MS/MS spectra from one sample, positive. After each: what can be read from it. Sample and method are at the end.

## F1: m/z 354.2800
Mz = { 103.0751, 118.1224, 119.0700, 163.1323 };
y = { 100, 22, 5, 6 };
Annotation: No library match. Formula: undetermined. Low-mass fragments fit 163.1323 C8H19O3+, 119.0700 C5H11O3+, 118.1224 C6H16NO+. Eluted at 82.2 min.

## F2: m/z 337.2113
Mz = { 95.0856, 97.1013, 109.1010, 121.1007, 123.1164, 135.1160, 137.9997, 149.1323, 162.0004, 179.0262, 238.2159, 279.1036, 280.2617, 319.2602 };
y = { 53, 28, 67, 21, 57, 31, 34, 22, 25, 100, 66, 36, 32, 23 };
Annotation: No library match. Formula: undetermined. Low-mass fragments fit 123.1164 C9H15+, 109.1010 C8H13+, 95.0856 C7H11+. Eluted at 82.3 min.

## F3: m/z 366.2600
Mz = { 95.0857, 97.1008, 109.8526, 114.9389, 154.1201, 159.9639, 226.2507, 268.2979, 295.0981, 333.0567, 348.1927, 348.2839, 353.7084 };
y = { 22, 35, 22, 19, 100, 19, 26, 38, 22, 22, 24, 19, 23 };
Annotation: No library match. Formula: undetermined. Low-mass fragments fit 97.1008 C7H13+, 95.0857 C7H11+. Eluted at 82.3 min.

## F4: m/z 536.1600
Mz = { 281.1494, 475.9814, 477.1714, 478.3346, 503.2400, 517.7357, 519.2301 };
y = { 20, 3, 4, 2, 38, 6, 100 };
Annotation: Reads as siloxane background ion. This scan alone may not settle the call. Eluted at 82.4 min.

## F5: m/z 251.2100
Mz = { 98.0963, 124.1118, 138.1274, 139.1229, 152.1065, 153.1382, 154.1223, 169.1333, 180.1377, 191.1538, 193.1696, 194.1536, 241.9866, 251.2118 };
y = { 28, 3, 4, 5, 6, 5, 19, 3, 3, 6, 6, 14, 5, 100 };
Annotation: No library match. Candidate ion formulas, none certain: C15H27N2O+, score 0.72. If right, neutral C15H26N2O, [M+H]+. If C15H27N2O+: assigned ions: 194.1536 C12H20NO+, 154.1223 C9H16NO+, 152.1065 C9H14NO+, 98.0963 C6H12N+. Eluted at 82.5 min.

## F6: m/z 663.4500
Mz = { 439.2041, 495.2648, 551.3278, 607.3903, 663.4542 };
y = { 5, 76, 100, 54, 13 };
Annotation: [M+H]+ of C42H63O4P, probably Tris(2,4-di-tert-butylphenyl)phosphate, CC(C)(C)c1ccc(OP(=O)(Oc2ccc(C(C)(C)C)cc2C(C)(C)C)Oc2ccc(C(C)(C)C)cc2C(C)(C)C)c(C(C)(C)C)c1. Likely class: Organic phosphoric acids and derivatives. Eluted at 82.6 min.
Structure candidates for C42H63O4P [M+H]+, most likely first: Tris(2,4-di-tert-butylphenyl)phosphate, CC(C)(C)c1ccc(OP(=O)(Oc2ccc(C(C)(C)C)cc2C(C)(C)C)Oc2ccc(C(C)(C)C)cc2C(C)(C)C)c(C(C)(C)C)c1: 0.80; tris(3,5-ditert-butylphenyl) phosphate, CC(C)(C)c1cc(OP(=O)(Oc2cc(C(C)(C)C)cc(C(C)(C)C)c2)Oc2cc(C(C)(C)C)cc(C(C)(C)C)c2)cc(C(C)(C)C)c1: 0.04; something else: 0.16

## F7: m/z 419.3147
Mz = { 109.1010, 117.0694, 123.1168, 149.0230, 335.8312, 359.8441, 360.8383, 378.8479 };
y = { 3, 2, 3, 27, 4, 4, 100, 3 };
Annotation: Ion C26H43O4+, likely [M+H]+ of C26H42O4; structure open. Some main peaks are unassigned, so the spectrum may be mixed. Eluted at 82.6 min.

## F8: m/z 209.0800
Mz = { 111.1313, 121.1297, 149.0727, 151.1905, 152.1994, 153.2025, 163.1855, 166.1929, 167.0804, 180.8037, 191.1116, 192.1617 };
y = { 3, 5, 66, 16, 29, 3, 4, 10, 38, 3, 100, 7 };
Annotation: Best ion formula, uncertain: C11H13O4+. This scan alone may not settle the call. Some main peaks are unassigned, so the spectrum may be mixed. Eluted at 82.6 min.

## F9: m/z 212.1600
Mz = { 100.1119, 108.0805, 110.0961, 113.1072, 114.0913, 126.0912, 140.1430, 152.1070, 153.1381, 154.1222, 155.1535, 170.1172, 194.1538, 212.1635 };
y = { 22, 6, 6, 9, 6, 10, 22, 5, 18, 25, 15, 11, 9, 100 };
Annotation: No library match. Formula: undetermined. Low-mass fragments fit 100.1119 C6H14N+. Eluted at 82.6 min.

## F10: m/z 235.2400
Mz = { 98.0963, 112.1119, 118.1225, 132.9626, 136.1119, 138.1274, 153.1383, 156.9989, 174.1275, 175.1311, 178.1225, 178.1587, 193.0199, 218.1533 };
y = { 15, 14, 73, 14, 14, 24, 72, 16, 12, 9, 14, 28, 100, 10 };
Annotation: The ion at 118.1225 would be the monomer if this is a proton-bound dimer. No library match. Formula: undetermined. Eluted at 82.7 min.

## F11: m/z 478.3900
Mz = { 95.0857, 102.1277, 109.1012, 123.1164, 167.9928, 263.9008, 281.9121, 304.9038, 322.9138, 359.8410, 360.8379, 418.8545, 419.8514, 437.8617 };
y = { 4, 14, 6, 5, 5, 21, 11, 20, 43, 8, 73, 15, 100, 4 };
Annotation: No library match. Formula: undetermined. Low-mass fragments fit 109.1012 C8H13+, 102.1277 C6H16N+. Eluted at 82.8 min.

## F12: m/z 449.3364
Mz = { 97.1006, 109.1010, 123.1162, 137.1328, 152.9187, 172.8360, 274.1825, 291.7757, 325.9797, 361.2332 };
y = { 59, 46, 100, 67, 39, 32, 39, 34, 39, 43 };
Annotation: Best ion formula, uncertain: C26H45N2O4+. This scan alone may not settle the call. Eluted at 82.8 min.

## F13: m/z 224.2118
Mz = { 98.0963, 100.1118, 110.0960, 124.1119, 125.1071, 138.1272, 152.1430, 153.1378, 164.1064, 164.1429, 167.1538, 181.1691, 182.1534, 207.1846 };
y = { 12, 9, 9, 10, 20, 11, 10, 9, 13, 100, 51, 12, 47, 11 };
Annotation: Fragment formulas: 181.1691 C11H21N2+, 167.1538 C10H19N2+, 164.1429 C11H18N+, 125.1071 C7H13N2+. Ion C13H26N3+, likely [M+H]+ of C13H25N3; structure open. Eluted at 82.8 min.
Structure candidates for C13H25N3 [M+H]+, most likely first: CC(C)C1N2CC3(C)CN1CC(C)(C2)C3N: 0.11; something else: 0.89

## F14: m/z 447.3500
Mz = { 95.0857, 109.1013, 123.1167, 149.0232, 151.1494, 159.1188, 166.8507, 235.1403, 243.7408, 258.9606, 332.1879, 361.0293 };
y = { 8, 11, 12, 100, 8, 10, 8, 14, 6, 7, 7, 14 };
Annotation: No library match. Candidate ion formulas, none certain: C25H51O4S+, score 0.09. Low-mass fragments fit 123.1167 C9H15+, 109.1013 C8H13+, 95.0857 C7H11+. Eluted at 83.1 min.

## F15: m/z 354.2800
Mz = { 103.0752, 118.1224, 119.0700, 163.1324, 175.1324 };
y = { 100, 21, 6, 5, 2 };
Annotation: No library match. Formula: undetermined. Low-mass fragments fit 163.1324 C8H19O3+, 119.0700 C5H11O3+, 118.1224 C6H16NO+. Eluted at 83.2 min.

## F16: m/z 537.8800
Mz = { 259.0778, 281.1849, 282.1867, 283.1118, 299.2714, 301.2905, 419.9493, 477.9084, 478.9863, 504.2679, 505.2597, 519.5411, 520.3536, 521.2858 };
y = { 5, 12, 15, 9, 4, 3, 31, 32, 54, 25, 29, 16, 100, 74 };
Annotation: Reads as inorganic or metal-containing ion. This scan alone may not settle the call. Eluted at 83.2 min.

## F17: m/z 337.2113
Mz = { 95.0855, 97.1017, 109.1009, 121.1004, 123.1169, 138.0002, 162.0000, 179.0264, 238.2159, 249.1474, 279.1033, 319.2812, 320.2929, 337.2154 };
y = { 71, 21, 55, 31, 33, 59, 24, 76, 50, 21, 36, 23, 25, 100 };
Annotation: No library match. Formula: undetermined. Low-mass fragments fit 123.1169 C9H15+, 109.1009 C8H13+, 95.0855 C7H11+. Eluted at 83.3 min.

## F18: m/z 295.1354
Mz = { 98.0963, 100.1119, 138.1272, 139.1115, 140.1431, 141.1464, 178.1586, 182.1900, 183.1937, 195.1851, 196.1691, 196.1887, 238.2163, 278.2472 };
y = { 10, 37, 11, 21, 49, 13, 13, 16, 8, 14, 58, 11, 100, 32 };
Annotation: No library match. Formula: undetermined. Eluted at 83.4 min.

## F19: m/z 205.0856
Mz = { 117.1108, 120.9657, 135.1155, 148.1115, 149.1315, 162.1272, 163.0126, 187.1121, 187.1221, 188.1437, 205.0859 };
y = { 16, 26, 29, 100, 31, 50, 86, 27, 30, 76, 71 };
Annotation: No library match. Formula: undetermined. Eluted at 83.4 min.

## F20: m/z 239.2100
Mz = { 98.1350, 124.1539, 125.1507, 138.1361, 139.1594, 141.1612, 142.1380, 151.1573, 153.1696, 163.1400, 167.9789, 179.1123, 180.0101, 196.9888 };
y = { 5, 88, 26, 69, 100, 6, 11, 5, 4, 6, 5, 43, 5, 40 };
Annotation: Ion formula C14H27N2O+; adduct and structure open. This scan alone may not settle the call. Some main peaks are unassigned, so the spectrum may be mixed. Eluted at 83.5 min.

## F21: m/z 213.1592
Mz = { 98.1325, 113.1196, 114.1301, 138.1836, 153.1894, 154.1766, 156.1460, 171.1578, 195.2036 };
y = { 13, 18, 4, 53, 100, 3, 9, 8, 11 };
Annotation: Ion formula C11H21N2O2+; adduct and structure open. This scan alone may not settle the call. Some main peaks are unassigned, so the spectrum may be mixed. Eluted at 83.6 min.

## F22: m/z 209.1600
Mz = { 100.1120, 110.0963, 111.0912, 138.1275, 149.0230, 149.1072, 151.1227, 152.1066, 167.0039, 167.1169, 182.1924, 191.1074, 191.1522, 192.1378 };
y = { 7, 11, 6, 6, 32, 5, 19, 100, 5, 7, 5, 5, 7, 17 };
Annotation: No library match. Formula: undetermined. Eluted at 83.7 min.

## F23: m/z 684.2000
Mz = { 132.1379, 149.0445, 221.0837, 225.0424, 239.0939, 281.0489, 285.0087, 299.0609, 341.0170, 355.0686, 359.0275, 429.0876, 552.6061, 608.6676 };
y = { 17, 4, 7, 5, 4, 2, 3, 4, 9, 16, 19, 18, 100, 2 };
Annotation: Reads as siloxane background ion. Eluted at 83.7 min.

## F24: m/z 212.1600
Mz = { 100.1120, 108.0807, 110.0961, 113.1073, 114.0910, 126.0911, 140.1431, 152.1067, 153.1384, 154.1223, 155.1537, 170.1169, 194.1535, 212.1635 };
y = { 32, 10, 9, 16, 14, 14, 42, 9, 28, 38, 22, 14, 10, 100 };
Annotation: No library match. Formula: undetermined. Eluted at 83.8 min.

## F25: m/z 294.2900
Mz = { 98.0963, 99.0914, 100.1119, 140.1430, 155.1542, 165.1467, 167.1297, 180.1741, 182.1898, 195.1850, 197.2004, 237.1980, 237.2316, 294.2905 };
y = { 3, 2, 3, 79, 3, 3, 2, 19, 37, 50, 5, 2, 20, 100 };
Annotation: Fragment formulas: 195.1850 C12H23N2+, 182.1898 C12H24N+, 140.1430 C9H18N+. Ion C18H36N3+, likely [M+H]+ of C18H35N3; structure open. Eluted at 83.8 min.

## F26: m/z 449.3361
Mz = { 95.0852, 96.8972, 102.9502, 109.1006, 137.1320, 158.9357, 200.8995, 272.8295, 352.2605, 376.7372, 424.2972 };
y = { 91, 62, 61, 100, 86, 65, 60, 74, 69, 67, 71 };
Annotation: Peaks explained: 137.1320 C10H17+, 109.1006 C8H13+, 95.0852 C7H11+. Best ion formula, uncertain: C26H45N2O4+. Eluted at 83.8 min.

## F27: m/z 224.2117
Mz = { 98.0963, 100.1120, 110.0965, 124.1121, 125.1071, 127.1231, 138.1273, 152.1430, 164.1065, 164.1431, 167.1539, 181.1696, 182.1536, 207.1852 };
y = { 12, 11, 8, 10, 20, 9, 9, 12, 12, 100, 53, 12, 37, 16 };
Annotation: Ion C13H26N3+, likely [M+H]+ of C13H25N3; structure open. Eluted at 83.8 min.
Structure candidates for C13H25N3 [M+H]+, most likely first: CC(C)C1N2CC3(C)CN1CC(C)(C2)C3N: 0.11; something else: 0.89

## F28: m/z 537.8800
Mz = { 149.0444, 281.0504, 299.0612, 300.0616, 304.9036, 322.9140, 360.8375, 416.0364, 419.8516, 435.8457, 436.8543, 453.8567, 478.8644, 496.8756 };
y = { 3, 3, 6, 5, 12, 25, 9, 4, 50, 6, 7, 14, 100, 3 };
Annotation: Reads as inorganic or metal-containing ion. Eluted at 84.2 min.

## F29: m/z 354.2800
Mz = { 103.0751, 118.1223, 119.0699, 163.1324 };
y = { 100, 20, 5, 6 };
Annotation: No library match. Formula: undetermined. Low-mass fragments fit 163.1324 C8H19O3+, 119.0699 C5H11O3+, 118.1223 C6H16NO+. Eluted at 84.2 min.

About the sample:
Species: Homo sapiens
Mass spectrometer: LTQ Orbitrap Velos
Time: 12 h
Material: primary human airway epithelial cells
Treatment: mock infection
Method: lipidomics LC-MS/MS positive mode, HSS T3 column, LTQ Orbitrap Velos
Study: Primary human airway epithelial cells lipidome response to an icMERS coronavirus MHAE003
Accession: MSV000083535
